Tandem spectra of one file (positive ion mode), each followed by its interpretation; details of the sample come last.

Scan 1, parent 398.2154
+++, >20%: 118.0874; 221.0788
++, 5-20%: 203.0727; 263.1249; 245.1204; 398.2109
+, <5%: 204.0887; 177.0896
Best ion formula, uncertain: C20H32NO7+. A better scan would help confirm this. Confidence 0.83. Retention time: 2.9 min.
Peak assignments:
  203.0727 C15H9N+•

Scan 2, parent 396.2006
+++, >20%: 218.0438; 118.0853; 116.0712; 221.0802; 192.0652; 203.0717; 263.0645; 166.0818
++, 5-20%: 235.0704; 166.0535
Best ion formula, uncertain: C20H30NO7+. Retention time: 3.0 min.

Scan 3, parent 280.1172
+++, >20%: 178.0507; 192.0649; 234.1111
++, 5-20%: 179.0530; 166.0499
The ion is C14H18NO5+. A better scan would help confirm this. Confidence 0.96. Retention time: 3.6 min.
Peak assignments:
  166.0499 C8H8NO3+
  178.0507 C9H8NO3+
  192.0649 C10H10NO3+

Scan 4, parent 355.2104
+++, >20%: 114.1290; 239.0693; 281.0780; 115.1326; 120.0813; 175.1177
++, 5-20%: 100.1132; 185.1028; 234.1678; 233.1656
Fragments with one fitting formula: 120.0813 C8H10N+. Formula: undetermined. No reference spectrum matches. Retention time: 3.6 min.

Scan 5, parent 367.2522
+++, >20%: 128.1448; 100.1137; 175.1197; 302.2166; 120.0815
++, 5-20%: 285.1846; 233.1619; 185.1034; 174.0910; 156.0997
Fragments with one fitting formula: 120.0815 C8H10N+. Formula: undetermined. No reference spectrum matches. Retention time: 3.8 min.

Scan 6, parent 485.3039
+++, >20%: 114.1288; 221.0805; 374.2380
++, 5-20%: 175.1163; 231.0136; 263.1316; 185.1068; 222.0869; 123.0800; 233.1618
Fragments with one fitting formula: 114.1288 C7H16N+. Formula candidates: C25H45N2O5S+ 0.41. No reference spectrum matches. Retention time: 4.1 min.

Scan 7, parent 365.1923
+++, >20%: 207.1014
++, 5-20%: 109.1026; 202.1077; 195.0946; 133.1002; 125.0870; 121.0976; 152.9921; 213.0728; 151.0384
Best ion formula, uncertain: C18H30NaO6+. A better scan would help confirm this. Confidence 0.79. Retention time: 4.9 min.
Peak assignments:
  151.0384 C8H7O3+
  207.1014 C12H15O3+
  213.0728 C8H14NaO5+

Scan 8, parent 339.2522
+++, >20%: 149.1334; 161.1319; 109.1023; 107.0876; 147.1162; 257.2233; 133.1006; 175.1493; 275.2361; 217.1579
Ion C20H35O4+, likely [M+H]+ of C20H34O4; structure open. Retention time: 5.7 min.

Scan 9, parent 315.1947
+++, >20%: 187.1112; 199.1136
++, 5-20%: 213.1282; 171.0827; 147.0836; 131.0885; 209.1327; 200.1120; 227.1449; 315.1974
[M+H]+ of C20H26O3; a weak lead is CC(C)c1ccc2c(c1)C(=O)CC1C(C)(C(=O)O)CCCC21C or something close to it. A better scan would help confirm this. Confidence 0.60. Retention time: 5.8 min.
Ranked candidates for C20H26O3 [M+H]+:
  CC(C)c1ccc2c(c1)C(=O)CC1C(C)(C(=O)O)CCCC21C, p=38%
  CCc1c(C)ccc2c1C(=O)CC1C(C)(C(=O)O)CCCC21C, p=3%
  none of these, p=59%
Peak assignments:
  187.1112 C13H15O+
  209.1327 C16H17+
  213.1282 C15H17O+
  315.1974 C20H27O3+ precursor

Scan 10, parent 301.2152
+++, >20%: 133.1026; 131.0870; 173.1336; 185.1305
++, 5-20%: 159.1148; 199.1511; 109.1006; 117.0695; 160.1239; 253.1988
The ion is C20H29O2+. Retention time: 6.6 min.

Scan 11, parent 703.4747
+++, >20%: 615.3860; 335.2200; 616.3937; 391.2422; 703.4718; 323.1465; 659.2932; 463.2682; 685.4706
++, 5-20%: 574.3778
Best ion formula, uncertain: C39H68NaO9+. Confidence 0.51. Retention time: 7.6 min.
Peak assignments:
  323.1465 C15H24NaO6+
  335.2200 C18H32NaO4+
  615.3860 C34H56NaO8+
  616.3937 C34H57NaO8+•

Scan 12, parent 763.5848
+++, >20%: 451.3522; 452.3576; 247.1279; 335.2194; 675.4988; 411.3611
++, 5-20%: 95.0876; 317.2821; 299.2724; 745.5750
Losses from the precursor: H2O to 745.5750. Formula: undetermined. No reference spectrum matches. Retention time: 11.1 min.

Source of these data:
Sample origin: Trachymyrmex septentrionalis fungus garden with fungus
Instrument: maXis
Extract: dichloromethane-methanol 2:1
Strain: JKS1884
Material: fungus garden
Method: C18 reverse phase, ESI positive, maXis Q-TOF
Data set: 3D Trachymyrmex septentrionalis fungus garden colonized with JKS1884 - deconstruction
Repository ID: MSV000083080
